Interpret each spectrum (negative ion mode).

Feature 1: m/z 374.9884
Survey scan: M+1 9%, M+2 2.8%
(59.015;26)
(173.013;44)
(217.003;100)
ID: By mass alone: 59.015 C2H3O2-. Tentative formulas, best first: C8H12N2O11PS-, score 0.09. It comes off at 194 s. CE 30.

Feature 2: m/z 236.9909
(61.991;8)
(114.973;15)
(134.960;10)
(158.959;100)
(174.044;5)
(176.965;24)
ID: Likely inorganic or metal-containing ion. Confidence 0.80. It comes off at 192 s. CE 30.

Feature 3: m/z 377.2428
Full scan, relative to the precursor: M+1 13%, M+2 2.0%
(78.960;16) O3P-
(98.025;2)
(134.991;4)
(341.186;4)
(377.245;100) C19H38O5P- (precursor)
ID: Ion formula probably C19H38O5P-. Another ion of the same compound would help confirm this. Confidence 0.65. It comes off at 191 s. CE 30.

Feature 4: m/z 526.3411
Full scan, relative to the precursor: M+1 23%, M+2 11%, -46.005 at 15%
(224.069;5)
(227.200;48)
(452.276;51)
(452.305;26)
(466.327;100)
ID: Tentative formulas, best first: C34H44N3O2-, score 0.17. It comes off at 192 s. CE 30.

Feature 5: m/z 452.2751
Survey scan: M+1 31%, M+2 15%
(227.197;4)
(255.231;100) C16H31O2- (loss of C5H12NO5P)
ID: Probably LPE 16:0, C21H44NO7P, as [M-H]-. Confidence 0.76. It comes off at 191 s. CE 30.

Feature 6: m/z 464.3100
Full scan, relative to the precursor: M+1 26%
(78.958;1) O3P-
(140.010;3) C2H7NO4P-
(196.035;1)
(403.262;6) C21H40O5P- (loss of C2H7NO)
(464.313;100) C23H47NO6P- (precursor)
ID: Probably LPE O-18:1, C23H48NO6P, as [M-H]-. Confidence 0.82. It comes off at 190 s. CE 30.

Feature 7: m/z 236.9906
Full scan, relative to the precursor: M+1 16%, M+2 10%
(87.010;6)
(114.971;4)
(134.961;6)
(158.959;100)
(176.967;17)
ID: Likely inorganic or metal-containing ion. Confidence 0.80. It comes off at 191 s. CE 30.

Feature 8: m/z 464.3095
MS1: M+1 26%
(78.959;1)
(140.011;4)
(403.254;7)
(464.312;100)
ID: The ion is C23H47NO6P-. It comes off at 192 s. CE 30.

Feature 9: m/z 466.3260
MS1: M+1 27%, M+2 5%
(78.959;1) O3P-
(140.012;2) C2H7NO4P-
(168.043;1)
(377.245;2) C19H38O5P- (loss of C4H11NO)
(405.275;4) C21H42O5P- (loss of C2H7NO)
(466.329;100) C23H49NO6P- (precursor)
ID: Tentatively the lipid LPE O-18:0 (C23H50NO6P, [M-H]-). Confidence 0.58. It comes off at 191 s. CE 30.

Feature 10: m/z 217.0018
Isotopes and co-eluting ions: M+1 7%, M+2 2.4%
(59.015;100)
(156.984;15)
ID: By mass alone: 59.015 C2H3O2-. Tentative formulas, best first: C5H5N4O4S-, score 0.58; C4H11O6P2-, score 0.42. If right, neutral C5H6N4O4S, [M-H]-. It comes off at 190 s. CE 30.

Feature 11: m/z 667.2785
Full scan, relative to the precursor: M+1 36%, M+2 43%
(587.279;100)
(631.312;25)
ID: Tentative formulas, best first: C41H44ClO6-, score 0.14. It comes off at 193 s. CE 30.

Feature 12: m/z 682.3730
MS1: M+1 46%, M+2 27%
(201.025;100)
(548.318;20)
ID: Tentative formulas, best first: C35H56NO12-, score 0.12. It comes off at 193 s. CE 30.

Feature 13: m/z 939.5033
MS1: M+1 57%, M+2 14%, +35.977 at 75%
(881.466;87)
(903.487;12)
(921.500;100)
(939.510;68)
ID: Neutral losses: H2O to 921.500, 2 H2O to 903.487. It comes off at 191 s. CE 30.

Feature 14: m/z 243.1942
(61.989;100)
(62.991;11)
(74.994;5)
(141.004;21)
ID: Ion formula probably C14H27O3-. Some main peaks are unassigned, so the spectrum may be mixed. The spectrum may be mixed. It comes off at 195 s. CE 30.

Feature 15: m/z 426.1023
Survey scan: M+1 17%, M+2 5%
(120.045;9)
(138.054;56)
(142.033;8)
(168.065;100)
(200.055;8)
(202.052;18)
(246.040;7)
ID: Tentative formulas, best first: C15H24NO11S-, score 0.13. It comes off at 192 s. CE 30.

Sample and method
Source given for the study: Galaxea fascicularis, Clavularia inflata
Instrument: ABI Sciex 6600 TripleTOF
Preparation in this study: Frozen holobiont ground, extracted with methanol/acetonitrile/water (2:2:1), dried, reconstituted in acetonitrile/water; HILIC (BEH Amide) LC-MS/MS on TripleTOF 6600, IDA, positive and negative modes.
Time: 72 h
Material: whole coral holobiont
Method: HILIC, negative mode
Treatment: control (27 °C)
Data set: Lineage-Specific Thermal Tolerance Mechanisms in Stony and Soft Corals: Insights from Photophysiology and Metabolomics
